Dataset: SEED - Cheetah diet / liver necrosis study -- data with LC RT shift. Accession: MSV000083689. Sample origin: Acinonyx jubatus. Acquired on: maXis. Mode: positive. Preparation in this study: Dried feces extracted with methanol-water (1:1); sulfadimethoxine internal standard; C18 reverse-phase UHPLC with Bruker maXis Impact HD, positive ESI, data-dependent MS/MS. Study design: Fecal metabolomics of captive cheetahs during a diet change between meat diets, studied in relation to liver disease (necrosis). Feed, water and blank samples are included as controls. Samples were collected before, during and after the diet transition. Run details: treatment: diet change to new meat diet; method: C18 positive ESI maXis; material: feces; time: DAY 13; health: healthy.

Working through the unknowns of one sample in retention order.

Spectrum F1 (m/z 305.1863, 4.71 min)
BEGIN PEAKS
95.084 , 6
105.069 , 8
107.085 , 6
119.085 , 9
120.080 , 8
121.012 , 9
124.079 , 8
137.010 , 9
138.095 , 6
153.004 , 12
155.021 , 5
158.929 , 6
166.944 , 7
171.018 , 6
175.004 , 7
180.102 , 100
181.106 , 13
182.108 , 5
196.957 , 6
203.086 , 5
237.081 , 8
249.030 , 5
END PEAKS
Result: [M+H]+ of C17H24N2O3; best candidate, uncertain: methyl (2S)-2-(cyclohexylcarbamoylamino)-3-phenylpropanoate, COC(=O)C(Cc1ccccc1)NC(=O)NC1CCCCC1. This scan alone may not settle the call. (p = 0.60).
Candidates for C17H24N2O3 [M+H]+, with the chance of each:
60% methyl (2S)-2-(cyclohexylcarbamoylamino)-3-phenylpropanoate, COC(=O)C(Cc1ccccc1)NC(=O)NC1CCCCC1
40% other
Peak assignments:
105.069 C8H9+
107.085 C8H11+
119.085 C9H11+
120.080 C8H10N+
180.102 C10H14NO2+

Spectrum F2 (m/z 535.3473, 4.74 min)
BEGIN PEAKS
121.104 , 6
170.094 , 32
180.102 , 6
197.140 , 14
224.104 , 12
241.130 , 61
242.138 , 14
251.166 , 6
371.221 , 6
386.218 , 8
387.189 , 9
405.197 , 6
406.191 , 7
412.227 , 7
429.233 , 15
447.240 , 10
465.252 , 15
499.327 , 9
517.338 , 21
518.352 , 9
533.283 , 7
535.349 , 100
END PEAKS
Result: Tentative composition C28H47N4O6+. This scan alone may not settle the call. (p = 0.71).
Peak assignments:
180.102 C10H14NO2+
197.140 C9H17N4O+
224.104 C12H16O4+•
241.130 C10H17N4O3+
242.138 C10H18N4O3+•
371.221 C23H31O4+
386.218 C17H30N4O6+•
499.327 C28H43N4O4+ loss of 2 H2O
517.338 C28H45N4O5+ loss of H2O
535.349 precursor

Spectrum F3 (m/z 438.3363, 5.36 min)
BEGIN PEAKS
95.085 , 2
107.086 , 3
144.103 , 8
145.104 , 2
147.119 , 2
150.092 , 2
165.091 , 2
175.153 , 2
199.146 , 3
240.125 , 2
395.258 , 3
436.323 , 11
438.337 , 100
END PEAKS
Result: Formula candidates: C29H44NO2+ 0.64. Assuming C29H44NO2+: fragments: 165.091 C10H13O2+, 150.092 C9H12NO+, 144.103 C7H14NO2+, 107.086 C8H11+, 95.085 C7H11+.

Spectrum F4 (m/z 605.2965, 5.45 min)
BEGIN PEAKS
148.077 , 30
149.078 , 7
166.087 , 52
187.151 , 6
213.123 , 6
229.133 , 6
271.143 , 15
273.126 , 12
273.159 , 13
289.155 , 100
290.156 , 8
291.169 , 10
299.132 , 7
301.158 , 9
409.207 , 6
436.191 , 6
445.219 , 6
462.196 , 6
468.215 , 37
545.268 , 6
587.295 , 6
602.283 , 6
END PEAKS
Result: Ion C33H41N4O7+, likely [M+H]+ of C33H40N4O7; structure open. Class: Tetrapyrroles and derivatives. (p = 0.70).
Peak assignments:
166.087 C9H12NO2+
213.123 C10H17N2O3+
229.133 C14H17N2O+
271.143 C13H21NO5+•
273.126 C18H15N3+•
273.159 C16H21N2O2+
289.155 C16H21N2O3+
291.169 C16H23N2O3+
301.158 C22H21O+
409.207 C19H29N4O6+

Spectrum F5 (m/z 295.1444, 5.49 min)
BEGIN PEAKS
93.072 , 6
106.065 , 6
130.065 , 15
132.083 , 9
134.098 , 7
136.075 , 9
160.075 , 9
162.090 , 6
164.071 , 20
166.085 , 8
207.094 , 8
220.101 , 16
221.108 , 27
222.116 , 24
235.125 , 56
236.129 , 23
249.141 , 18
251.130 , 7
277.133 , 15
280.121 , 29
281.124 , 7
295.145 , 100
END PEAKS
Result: Neutral losses: H2O to 277.133. Fragments with one fitting formula: 130.065 C9H8N+, 106.065 C7H8N+.

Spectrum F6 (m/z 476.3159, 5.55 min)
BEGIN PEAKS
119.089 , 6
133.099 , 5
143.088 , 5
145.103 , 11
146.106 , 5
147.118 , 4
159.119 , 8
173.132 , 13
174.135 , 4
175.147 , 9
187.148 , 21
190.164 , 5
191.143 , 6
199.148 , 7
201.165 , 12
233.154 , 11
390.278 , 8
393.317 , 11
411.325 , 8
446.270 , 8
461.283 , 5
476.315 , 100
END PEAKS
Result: Tentative composition C31H42NO3+.

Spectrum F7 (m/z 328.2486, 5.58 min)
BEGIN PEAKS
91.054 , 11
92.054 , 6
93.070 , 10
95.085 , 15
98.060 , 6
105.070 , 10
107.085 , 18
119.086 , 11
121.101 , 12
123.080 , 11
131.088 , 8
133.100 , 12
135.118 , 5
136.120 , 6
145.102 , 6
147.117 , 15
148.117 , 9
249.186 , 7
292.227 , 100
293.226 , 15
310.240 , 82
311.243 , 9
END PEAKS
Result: Tentatively the lipid NAE 16:2;O2 (C18H33NO4, [M+H]+). (p = 0.64).
Peak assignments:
91.054 C7H7+
93.070 C7H9+
95.085 C7H11+
98.060 C5H8NO+
105.070 C8H9+
107.085 C8H11+
119.086 C9H11+
121.101 C9H13+
123.080 C8H11O+
145.102 C11H13+
147.117 C11H15+
249.186 C16H25O2+ loss of C2H9NO2
292.227 C18H30NO2+ loss of 2 H2O

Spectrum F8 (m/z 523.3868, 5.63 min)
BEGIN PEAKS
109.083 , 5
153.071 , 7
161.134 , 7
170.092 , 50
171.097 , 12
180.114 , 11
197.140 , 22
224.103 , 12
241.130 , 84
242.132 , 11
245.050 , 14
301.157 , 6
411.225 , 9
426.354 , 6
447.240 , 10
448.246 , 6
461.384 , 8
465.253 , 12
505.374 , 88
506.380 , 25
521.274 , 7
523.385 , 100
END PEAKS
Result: Ion C28H51N4O5+, likely [M+H]+ of C28H50N4O5; structure open. (p = 0.90).
Candidates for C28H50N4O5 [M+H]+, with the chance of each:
22% CCCCCCC(O)CCCCCCCCCCC(=O)NCCC(=O)NC(Cc1cncn1C)C(=O)O (in silico)
78% other
Peak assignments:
153.071 C12H9+
170.092 C7H12N3O2+
180.114 C11H16O2+•
197.140 C9H17N4O+
224.103 C10H14N3O3+
241.130 C10H17N4O3+
461.384 C27H49N4O2+ loss of CH2O3
505.374 C28H49N4O4+ loss of H2O
523.385 precursor
